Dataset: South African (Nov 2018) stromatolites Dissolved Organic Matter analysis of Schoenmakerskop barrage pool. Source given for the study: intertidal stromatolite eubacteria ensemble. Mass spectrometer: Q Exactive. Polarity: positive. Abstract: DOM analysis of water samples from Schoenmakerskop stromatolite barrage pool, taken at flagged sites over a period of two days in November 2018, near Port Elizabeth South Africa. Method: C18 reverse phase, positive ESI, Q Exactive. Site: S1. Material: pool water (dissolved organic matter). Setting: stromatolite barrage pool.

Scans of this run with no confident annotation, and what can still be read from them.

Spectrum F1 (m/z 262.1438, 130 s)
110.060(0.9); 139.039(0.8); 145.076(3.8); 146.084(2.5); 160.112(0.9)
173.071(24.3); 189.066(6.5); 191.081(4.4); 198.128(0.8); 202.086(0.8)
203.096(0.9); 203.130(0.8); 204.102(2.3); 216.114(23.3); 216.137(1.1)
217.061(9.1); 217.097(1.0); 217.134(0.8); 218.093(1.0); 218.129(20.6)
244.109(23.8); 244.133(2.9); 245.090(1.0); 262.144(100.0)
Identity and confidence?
Best ion formula, uncertain: C15H20NO3+.

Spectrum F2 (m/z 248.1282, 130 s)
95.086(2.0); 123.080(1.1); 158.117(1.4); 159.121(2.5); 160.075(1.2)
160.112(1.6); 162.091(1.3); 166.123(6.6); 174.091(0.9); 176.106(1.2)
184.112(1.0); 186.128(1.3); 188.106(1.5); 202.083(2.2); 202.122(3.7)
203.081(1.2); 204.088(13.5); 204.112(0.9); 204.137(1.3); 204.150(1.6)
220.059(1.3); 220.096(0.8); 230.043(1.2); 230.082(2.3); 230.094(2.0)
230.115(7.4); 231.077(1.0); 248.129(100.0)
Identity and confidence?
Best ion formula, uncertain: C14H18NO3+.

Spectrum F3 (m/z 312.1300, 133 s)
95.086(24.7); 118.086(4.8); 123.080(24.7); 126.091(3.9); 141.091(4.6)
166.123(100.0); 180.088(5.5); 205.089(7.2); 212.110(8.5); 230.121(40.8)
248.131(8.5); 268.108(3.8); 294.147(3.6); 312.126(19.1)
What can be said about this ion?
By mass alone: 166.123 C10H16NO+, 123.080 C8H11O+, 95.086 C7H11+. Tentative formulas, best first: C12H26NO4S2+ (score 0.14, explains 86%). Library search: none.

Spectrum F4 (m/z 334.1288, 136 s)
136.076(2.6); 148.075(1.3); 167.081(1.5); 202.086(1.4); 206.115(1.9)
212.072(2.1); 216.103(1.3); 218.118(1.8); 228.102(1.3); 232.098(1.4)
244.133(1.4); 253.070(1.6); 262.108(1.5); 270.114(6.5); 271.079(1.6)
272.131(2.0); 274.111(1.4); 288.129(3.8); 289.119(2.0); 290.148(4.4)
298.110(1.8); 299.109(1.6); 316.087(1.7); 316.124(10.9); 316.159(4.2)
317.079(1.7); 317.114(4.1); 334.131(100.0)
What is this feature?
Precursor loses CH2O2 + H2O to 270.114, C5H8O4 to 202.086. By mass alone: 167.081 C8H11N2O2+, 136.076 C8H10NO+. Possible markers: 136.076 (tyrosine immonium). No confident formula. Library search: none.

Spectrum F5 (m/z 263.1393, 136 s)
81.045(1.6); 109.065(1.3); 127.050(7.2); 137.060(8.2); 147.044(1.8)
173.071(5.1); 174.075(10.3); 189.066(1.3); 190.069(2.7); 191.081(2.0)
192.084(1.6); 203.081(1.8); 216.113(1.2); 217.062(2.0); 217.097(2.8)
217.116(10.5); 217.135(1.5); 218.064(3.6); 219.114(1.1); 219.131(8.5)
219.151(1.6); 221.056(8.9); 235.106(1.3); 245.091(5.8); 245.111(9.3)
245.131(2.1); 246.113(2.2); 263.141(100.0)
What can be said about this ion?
Precursor loses CH2O2 to 217.135, C2H6O to 217.097. By mass alone: 137.060 C8H9O2+, 127.050 C5H7N2O2+, 109.065 C7H9O+, 81.045 C4H5N2+. No confident formula. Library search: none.

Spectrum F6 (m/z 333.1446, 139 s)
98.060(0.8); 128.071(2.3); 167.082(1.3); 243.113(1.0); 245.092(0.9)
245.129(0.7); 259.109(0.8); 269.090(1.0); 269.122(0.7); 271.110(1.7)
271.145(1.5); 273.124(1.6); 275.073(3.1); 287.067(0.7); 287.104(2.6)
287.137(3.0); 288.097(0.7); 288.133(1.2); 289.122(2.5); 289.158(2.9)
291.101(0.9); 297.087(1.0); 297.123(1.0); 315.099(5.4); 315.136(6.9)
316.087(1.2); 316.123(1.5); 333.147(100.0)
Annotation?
Precursor loses 2 H2O to 297.123, C2H4O2 to 273.124. By mass alone: 167.082 C8H11N2O2+, 128.071 C6H10NO2+, 98.060 C5H8NO+. No confident formula. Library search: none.

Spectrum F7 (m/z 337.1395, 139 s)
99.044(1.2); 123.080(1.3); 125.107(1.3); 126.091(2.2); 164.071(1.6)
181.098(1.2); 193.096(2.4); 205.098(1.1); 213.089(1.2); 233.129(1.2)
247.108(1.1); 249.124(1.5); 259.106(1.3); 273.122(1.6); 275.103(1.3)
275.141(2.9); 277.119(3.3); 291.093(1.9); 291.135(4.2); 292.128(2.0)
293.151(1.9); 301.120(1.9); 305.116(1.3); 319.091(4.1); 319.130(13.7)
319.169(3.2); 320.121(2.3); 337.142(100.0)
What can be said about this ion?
Precursor loses C2H4O2 to 277.119, CH2O2 + H2O to 273.122. By mass alone: 126.091 C7H12NO+, 125.107 C7H13N2+, 123.080 C8H11O+, 99.044 C5H7O2+. No confident formula. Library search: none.

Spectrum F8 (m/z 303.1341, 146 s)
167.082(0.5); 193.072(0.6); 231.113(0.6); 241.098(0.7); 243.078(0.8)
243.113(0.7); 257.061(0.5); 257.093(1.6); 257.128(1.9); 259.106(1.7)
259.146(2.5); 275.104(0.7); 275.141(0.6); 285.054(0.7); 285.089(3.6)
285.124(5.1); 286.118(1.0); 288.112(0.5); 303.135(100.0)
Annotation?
Ion formula C16H19N2O4+; adduct and structure open. Another ion of the same compound would help confirm this.

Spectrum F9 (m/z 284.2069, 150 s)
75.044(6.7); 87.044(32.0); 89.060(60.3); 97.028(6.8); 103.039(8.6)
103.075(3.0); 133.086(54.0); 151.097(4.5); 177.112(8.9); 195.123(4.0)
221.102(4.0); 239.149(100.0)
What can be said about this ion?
Tentatively 3,6,9,12,15-Pentaoxaheptadecan-1-ol, CCOCCOCCOCCOCCOCCO (C12H26O6, [M+NH4]+). Class: Organooxygen compounds. (p = 0.53).
Candidates for C12H26O6 [M+NH4]+, with the chance of each: 3,6,9,12,15-Pentaoxaheptadecan-1-ol, CCOCCOCCOCCOCCOCCO, p=0.53; something else, p=0.47
Fragment ions: 239.149: C10H23O6+ (C2H7N lost); 151.097: C6H15O4+; 133.086: C6H13O3+; 103.039: C4H7O3+; 97.028: C5H5O2+; 89.060: C4H9O2+; 87.044: C4H7O2+; 75.044: C3H7O2+

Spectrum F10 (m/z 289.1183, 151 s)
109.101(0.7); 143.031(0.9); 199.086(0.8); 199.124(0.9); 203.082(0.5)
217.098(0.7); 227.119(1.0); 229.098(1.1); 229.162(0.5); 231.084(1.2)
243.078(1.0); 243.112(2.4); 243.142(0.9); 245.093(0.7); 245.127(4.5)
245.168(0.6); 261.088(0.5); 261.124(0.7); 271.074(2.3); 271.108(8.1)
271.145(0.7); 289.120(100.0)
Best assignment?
Best ion formula, uncertain: C15H17N2O4+. Another ion of the same compound would help confirm this.

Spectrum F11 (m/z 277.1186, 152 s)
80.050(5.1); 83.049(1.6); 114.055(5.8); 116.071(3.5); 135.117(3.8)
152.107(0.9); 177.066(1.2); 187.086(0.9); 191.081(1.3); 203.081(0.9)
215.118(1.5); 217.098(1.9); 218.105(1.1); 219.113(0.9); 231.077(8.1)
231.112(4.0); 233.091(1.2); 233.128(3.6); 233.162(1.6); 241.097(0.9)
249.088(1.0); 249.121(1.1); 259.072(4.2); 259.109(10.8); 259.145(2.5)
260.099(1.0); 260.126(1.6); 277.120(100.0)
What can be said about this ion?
Likely formula C14H16N2O4 ([M+H]+, ion C14H17N2O4+). This scan alone may not settle the call. (p = 0.74).
Fragment ions: 277.120: C14H17N2O4+ precursor; 241.097: C14H13N2O2+ (2 H2O lost); 233.128: C13H17N2O2+ (CO2 lost); 231.112: C13H15N2O2+ (CH2O2 lost); 231.077: C12H11N2O3+ (C2H6O lost); 219.113: C12H15N2O2+ (C2H2O2 lost); 218.105: C12H14N2O2+•; 217.098: C12H13N2O2+ (C2H4O2 lost); 215.118: C13H15N2O+ (CH2O3 lost); 203.081: C11H11N2O2+ (C3H6O2 lost); 191.081: C10H11N2O2+ (C4H6O2 lost); 187.086: C11H11N2O+ (C3H6O3 lost); 177.066: C9H9N2O2+; 152.107: C9H14NO+; 135.117: C10H15+; 116.071: C5H10NO2+; 114.055: C5H8NO2+; 83.049: C5H7O+; 80.050: C5H6N+

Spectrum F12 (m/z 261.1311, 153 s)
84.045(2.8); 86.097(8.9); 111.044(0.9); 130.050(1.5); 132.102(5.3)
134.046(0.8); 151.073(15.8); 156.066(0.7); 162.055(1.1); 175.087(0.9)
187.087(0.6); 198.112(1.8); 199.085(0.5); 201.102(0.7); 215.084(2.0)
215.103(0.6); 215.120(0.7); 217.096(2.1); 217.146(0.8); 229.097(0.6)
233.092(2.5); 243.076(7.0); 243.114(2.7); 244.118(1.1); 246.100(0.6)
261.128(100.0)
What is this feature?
By mass alone: 132.102 C6H14NO2+, 86.097 C5H12N+, 84.045 C4H6NO+. Possible markers: 86.097 (leucine or isoleucine immonium), 84.045 (glutamate or glutamine fragment). No confident formula. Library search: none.

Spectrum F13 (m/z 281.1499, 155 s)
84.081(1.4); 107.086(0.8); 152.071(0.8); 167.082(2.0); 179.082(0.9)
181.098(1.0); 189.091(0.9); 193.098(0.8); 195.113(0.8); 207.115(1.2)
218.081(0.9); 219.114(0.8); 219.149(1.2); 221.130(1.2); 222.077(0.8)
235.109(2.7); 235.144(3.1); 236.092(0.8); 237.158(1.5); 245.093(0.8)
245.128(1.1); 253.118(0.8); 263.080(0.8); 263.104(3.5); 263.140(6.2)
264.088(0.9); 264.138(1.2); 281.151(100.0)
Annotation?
Likely formula C14H20N2O4 ([M+H]+, ion C14H21N2O4+). This scan alone may not settle the call. (p = 0.72).
Fragment ions: 281.151: C14H21N2O4+ precursor; 263.140: C14H19N2O3+ (H2O lost); 253.118: C12H17N2O4+ (C2H4 lost); 245.128: C14H17N2O2+ (2 H2O lost); 236.092: C12H14NO4+ (C2H7N lost); 235.144: C13H19N2O2+ (CH2O2 lost); 222.077: C11H12NO4+ (C3H9N lost); 219.149: C13H19N2O+ (CH2O3 lost); 219.114: C12H15N2O2+ (C2H6O2 lost); 218.081: C12H12NO3+ (C2H9NO lost); 195.113: C10H15N2O2+ (C4H6O2 lost); 193.098: C10H13N2O2+ (C4H8O2 lost); 189.091: C12H13O2+ (C2H8N2O2 lost); 181.098: C9H13N2O2+; 179.082: C9H11N2O2+; 167.082: C8H11N2O2+; 152.071: C8H10NO2+; 107.086: C8H11+; 84.081: C5H10N+

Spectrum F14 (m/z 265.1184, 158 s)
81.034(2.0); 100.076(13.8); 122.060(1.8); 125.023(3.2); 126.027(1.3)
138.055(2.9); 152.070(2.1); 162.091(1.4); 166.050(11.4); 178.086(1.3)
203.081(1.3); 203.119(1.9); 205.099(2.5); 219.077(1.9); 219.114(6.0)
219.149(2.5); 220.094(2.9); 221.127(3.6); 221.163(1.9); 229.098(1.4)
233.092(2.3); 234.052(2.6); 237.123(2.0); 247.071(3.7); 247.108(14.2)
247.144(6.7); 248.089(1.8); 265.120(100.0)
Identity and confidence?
Precursor loses H2O to 247.108, CO to 237.123, CH4O to 233.092, CH2O2 to 219.114. Tentative formulas, best first: C13H17N2O4+ (score 0.93, explains 54%). The first would be C13H16N2O4 as [M+H]+. Assuming C13H17N2O4+: fragment formulas: 247.108 C13H15N2O3+, 237.123 C12H17N2O3+, 233.092 C12H13N2O3+, 219.114 C12H15N2O2+, 219.077 C11H11N2O3+, 203.081 C11H11N2O2+, 178.086 C10H12NO2+, 166.050 C8H8NO3+, 162.091 C10H12NO+, 152.070 C8H10NO2+, 138.055 C7H8NO2+, 125.023 C6H5O3+, 122.060 C7H8NO+, 100.076 C5H10NO+, 81.034 C5H5O+. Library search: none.

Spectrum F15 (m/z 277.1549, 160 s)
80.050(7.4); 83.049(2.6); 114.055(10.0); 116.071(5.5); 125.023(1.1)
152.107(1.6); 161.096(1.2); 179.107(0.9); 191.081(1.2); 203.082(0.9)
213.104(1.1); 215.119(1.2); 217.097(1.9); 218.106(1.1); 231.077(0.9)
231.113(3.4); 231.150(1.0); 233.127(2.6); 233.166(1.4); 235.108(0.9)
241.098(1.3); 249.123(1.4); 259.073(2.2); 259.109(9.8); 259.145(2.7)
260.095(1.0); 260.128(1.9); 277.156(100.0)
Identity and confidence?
Best ion formula, uncertain: C15H21N2O3+. Another ion of the same compound would help confirm this. (p = 0.67).
Fragment ions: 277.156: C15H21N2O3+ precursor; 260.128: C15H18NO3+ (NH3 lost); 259.145: C15H19N2O2+ (H2O lost); 249.123: C13H17N2O3+ (C2H4 lost); 235.108: C12H15N2O3+ (C3H6 lost); 231.150: C14H19N2O+ (CH2O2 lost); 231.113: C13H15N2O2+ (C2H6O lost); 218.106: C12H14N2O2+•; 217.097: C12H13N2O2+ (C3H8O lost); 203.082: C11H11N2O2+ (C4H10O lost); 191.081: C10H11N2O2+ (C5H10O lost); 179.107: C11H15O2+ (C4H6N2O lost); 161.096: C11H13O+; 152.107: C9H14NO+; 125.023: C6H5O3+; 116.071: C5H10NO2+; 114.055: C5H8NO2+; 83.049: C5H7O+; 80.050: C5H6N+

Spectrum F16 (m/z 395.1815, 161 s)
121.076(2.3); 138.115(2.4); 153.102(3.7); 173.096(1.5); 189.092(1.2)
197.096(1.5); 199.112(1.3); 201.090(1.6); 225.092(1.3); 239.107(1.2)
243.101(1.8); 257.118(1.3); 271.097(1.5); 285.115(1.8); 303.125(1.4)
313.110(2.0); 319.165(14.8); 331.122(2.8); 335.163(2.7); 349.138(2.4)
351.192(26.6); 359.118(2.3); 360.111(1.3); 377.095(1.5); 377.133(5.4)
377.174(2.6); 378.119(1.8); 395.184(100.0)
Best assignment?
Precursor loses CO2 to 351.192. Tentative formulas, best first: C19H27N2O7+ (score 0.77, explains 57%). The first would be C19H26N2O7 as [M+H]+. Assuming C19H27N2O7+: peaks explained: 351.192 C18H27N2O5+, 319.165 C17H23N2O4+, 271.097 C16H15O4+, 257.118 C16H17O3+, 243.101 C15H15O3+, 239.107 C16H15O2+, 201.090 C13H13O2+, 199.112 C14H15O+, 197.096 C14H13O+, 189.092 C12H13O2+, 173.096 C12H13O+, 153.102 C8H13N2O+, 121.076 C7H9N2+. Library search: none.

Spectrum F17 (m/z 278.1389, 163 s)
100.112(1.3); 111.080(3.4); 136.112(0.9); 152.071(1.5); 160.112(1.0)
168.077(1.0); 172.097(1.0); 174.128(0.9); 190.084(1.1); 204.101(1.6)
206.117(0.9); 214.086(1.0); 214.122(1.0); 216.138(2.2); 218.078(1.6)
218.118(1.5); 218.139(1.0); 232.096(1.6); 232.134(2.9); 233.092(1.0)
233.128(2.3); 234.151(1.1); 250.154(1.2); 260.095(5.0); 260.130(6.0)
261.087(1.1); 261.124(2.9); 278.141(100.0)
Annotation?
Precursor loses CH2O2 to 232.134, C2H6O to 232.096, C2H4O2 to 218.118, CH2O2 + H2O to 214.122. By mass alone: 174.128 C12H16N+, 172.097 C8H14NO3+, 160.112 C11H14N+, 152.071 C8H10NO2+, 136.112 C9H14N+, 111.080 C7H11O+, 100.112 C6H14N+. No confident formula. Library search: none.

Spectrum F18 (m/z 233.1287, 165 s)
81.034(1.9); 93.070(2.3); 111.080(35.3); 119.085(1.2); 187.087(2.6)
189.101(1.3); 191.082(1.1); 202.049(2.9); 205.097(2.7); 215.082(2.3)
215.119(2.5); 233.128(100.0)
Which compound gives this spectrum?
Likely formula C13H16N2O2 ([M+H]+, ion C13H17N2O2+). (p = 0.85).
Candidates for C13H16N2O2 [M+H]+, with the chance of each: Pirmagrel, O=C(O)CCCCCc1cccc2cncn12, p=0.44; something else, p=0.56
Fragment ions: 233.128: C13H17N2O2+ precursor; 215.119: C13H15N2O+ (H2O lost); 205.097: C11H13N2O2+ (C2H4 lost); 187.087: C11H11N2O+ (C2H6O lost); 111.080: C7H11O+; 93.070: C7H9+; 81.034: C5H5O+

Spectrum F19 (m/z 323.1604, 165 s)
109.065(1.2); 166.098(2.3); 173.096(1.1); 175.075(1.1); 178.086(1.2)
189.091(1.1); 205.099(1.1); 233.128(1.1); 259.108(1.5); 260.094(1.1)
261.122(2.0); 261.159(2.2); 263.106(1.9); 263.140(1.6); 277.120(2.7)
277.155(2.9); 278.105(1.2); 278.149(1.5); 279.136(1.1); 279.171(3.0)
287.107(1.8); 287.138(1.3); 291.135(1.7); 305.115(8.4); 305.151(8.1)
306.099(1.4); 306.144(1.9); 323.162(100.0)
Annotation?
Precursor loses H2O to 305.151, CH4O to 291.135, CO2 to 279.171, CH2O2 to 277.155. By mass alone: 166.098 C8H12N3O+, 109.065 C7H9O+. No confident formula. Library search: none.
